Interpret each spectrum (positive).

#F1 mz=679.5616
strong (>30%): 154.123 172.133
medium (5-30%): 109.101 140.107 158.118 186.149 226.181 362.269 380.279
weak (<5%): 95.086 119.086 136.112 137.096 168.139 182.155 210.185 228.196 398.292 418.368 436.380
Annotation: Candidate ion formulas, none certain: C40H75N2O6+, score 0.59. Under C40H75N2O6+: assigned ions: 418.368 C27H48NO2+, 398.292 C22H40NO5+, 362.269 C22H36NO3+, 226.181 C13H24NO2+, 186.149 C10H20NO2+, 172.133 C9H18NO2+, 158.118 C8H16NO2+, 154.123 C9H16NO+, 140.107 C8H14NO+, 109.101 C8H13+. tR 681 s.

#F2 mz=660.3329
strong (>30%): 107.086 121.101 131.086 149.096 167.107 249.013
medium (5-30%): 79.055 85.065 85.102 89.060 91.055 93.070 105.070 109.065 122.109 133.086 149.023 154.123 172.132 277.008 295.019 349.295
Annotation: Low-mass fragments fit 154.123 C9H16NO+, 149.096 C10H13O+, 133.086 C6H13O3+, 131.086 C10H11+, 121.101 C9H13+, 109.065 C7H9O+, 107.086 C8H11+, 105.070 C8H9+, 93.070 C7H9+, 91.055 C7H7+, 89.060 C4H9O2+, 85.102 C6H13+, 85.065 C5H9O+, 79.055 C6H7+. tR 682 s.

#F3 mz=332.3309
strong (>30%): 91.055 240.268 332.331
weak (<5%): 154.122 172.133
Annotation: Tentatively Benzyl-dimethyl-tetradecylammonium, CCCCCCCCCCCCCC[N+](C)(C)Cc1ccccc1 or a related isomer (C23H42N, [M]+). tR 683 s.
Fragment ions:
  91.055 C7H7+
  240.268 C16H34N+
  332.331 C23H42N+ precursor
Candidates, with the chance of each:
  Benzyl-dimethyl-tetradecylammonium, CCCCCCCCCCCCCC[N+](C)(C)Cc1ccccc1 as [M]+: 60%
  Piptamine(antibiotic), CCCCCCCCCCCCCCCN(C)Cc1ccccc1 as [M+H]+: 4%
  N-benzylhexadecan-1-amine, CCCCCCCCCCCCCCCCNCc1ccccc1 as [M+H]+: 3%
  not listed: 33%

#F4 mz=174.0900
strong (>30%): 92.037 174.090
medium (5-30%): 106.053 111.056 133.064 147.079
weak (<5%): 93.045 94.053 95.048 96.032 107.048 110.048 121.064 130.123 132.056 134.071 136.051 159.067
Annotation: Losses from the precursor: HCN to 147.079. Low-mass fragments fit 134.071 C7H8N3+, 132.056 C7H6N3+. tR 684 s.

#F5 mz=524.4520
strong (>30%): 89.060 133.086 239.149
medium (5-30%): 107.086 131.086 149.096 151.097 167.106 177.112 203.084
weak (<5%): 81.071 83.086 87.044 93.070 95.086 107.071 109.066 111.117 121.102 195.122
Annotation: Likely formula C28H58O7 ([M+NH4]+, ion C28H62NO7+). tR 684 s.
Fragment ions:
  107.086 C8H11+
  131.086 C10H11+
  149.096 C10H13O+
  151.097 C6H15O4+
  167.106 C10H15O2+
  239.149 C10H23O6+
Candidates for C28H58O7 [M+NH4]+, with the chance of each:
  CCCCCCCCCCCCCCCCOCCOCCOCCOCCOCCOCCO: 24%
  CCCCCCCCCCCCCCCCC(O)COCCOCCOCCOCCOCCO (in silico): 3%
  not listed: 73%

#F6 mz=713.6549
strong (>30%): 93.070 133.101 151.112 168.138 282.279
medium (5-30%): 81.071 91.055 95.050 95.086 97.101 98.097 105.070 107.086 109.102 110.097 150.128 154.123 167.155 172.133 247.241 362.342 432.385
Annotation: Candidate ion formulas, none certain: C46H85N2O3+, score 0.77. The first would be C46H84N2O3 as [M+H]+. Under C46H85N2O3+: peaks explained: 432.385 C28H50NO2+, 362.342 C24H44NO+, 172.133 C9H18NO2+, 168.138 C10H18NO+, 167.155 C10H19N2+, 154.123 C9H16NO+, 151.112 C10H15O+, 150.128 C10H16N+, 133.101 C10H13+, 110.097 C7H12N+, 109.102 C8H13+, 107.086 C8H11+, 105.070 C8H9+, 98.097 C6H12N+, 97.101 C7H13+, 95.086 C7H11+, 95.050 C6H7O+, 93.070 C7H9+, 91.055 C7H7+, 81.071 C6H9+. tR 685 s.

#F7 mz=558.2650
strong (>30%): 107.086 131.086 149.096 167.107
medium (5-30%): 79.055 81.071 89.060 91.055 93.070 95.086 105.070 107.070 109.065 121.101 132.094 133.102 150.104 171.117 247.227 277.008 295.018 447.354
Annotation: Low-mass fragments fit 149.096 C10H13O+, 133.102 C10H13+, 131.086 C10H11+, 121.101 C9H13+, 109.065 C7H9O+, 107.086 C8H11+, 107.070 C4H11O3+, 105.070 C8H9+, 95.086 C7H11+, 93.070 C7H9+, 91.055 C7H7+, 89.060 C4H9O2+, 81.071 C6H9+, 79.055 C6H7+. Commonly read as 89.060 (polyethylene glycol unit), though other structures fit. tR 686 s.

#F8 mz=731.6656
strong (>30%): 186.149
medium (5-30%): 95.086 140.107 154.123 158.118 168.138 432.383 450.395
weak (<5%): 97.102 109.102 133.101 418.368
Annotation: Candidate ion formulas, none certain: C46H87N2O4+, score 0.63. Under C46H87N2O4+: peaks explained: 450.395 C28H52NO3+, 432.383 C28H50NO2+, 186.149 C10H20NO2+, 168.138 C10H18NO+, 158.118 C8H16NO2+, 154.123 C9H16NO+, 140.107 C8H14NO+, 109.102 C8H13+, 95.086 C7H11+. tR 687 s.

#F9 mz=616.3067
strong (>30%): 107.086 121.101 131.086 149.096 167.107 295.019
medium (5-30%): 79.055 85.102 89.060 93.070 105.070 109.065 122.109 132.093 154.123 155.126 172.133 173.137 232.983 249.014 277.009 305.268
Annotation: Low-mass fragments fit 154.123 C9H16NO+, 131.086 C10H11+, 121.101 C9H13+, 109.065 C7H9O+, 107.086 C8H11+, 105.070 C8H9+, 93.070 C7H9+, 89.060 C4H9O2+, 85.102 C6H13+, 79.055 C6H7+. tR 687 s.

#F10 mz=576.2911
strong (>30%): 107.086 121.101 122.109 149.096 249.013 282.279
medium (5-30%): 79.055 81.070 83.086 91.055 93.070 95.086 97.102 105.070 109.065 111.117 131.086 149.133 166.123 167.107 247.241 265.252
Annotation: Low-mass fragments fit 149.133 C11H17+, 149.096 C10H13O+, 131.086 C10H11+, 121.101 C9H13+, 111.117 C8H15+, 109.065 C7H9O+, 107.086 C8H11+, 105.070 C8H9+, 97.102 C7H13+, 95.086 C7H11+, 93.070 C7H9+, 91.055 C7H7+, 83.086 C6H11+, 81.070 C6H9+, 79.055 C6H7+. tR 687 s.

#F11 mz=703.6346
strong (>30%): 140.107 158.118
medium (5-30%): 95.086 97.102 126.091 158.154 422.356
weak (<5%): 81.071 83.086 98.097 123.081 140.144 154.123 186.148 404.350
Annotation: Candidate ion formulas, none certain: C44H83N2O4+, score 0.78. Under C44H83N2O4+: fragment formulas: 158.154 C9H20NO+, 158.118 C8H16NO2+, 140.107 C8H14NO+, 126.091 C7H12NO+, 97.102 C7H13+, 95.086 C7H11+, 81.071 C6H9+. tR 688 s.

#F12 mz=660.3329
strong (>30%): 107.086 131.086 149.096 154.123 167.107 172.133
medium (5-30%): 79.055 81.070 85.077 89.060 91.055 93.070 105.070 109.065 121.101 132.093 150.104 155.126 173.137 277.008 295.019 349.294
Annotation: Low-mass fragments fit 149.096 C10H13O+, 131.086 C10H11+, 121.101 C9H13+, 109.065 C7H9O+, 107.086 C8H11+, 105.070 C8H9+, 93.070 C7H9+, 91.055 C7H7+, 89.060 C4H9O2+, 85.077 C4H9N2+, 81.070 C6H9+, 79.055 C6H7+. tR 689 s.

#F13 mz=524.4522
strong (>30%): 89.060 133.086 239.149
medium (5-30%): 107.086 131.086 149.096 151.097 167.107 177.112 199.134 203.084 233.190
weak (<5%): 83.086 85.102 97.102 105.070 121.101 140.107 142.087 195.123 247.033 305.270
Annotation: Likely formula C28H58O7 ([M+NH4]+, ion C28H62NO7+). tR 690 s.
Fragment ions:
  85.102 C6H13+
  107.086 C8H11+
  121.101 C9H13+
  131.086 C10H11+
  149.096 C10H13O+
  151.097 C6H15O4+
  167.107 C10H15O2+
  199.134 C11H19O3+
  239.149 C10H23O6+
Candidates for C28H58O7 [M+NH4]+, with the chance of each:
  CCCCCCCCCCCCCCCCOCCOCCOCCOCCOCCOCCO: 24%
  CCCCCCCCCCCCCCCCC(O)COCCOCCOCCOCCOCCO (in silico): 3%
  not listed: 73%

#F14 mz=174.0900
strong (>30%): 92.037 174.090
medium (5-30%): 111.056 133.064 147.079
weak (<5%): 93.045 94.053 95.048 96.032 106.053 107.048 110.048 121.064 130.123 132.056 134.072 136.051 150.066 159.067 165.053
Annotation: Losses from the precursor: HCN to 147.079. Low-mass fragments fit 134.072 C7H8N3+, 132.056 C7H6N3+. tR 690 s.

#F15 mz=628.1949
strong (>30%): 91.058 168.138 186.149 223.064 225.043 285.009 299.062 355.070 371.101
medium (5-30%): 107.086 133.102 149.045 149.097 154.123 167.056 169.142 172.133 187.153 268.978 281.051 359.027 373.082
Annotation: Likely siloxane background ion. tR 690 s.

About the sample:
Source given for the study: environmental samples
Instrument: Q Exactive
Preparation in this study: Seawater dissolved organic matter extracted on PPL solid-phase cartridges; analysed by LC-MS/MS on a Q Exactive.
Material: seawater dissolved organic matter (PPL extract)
Setting: coastal survey (MBHUI)
Extract: PPL solid phase extraction
Project: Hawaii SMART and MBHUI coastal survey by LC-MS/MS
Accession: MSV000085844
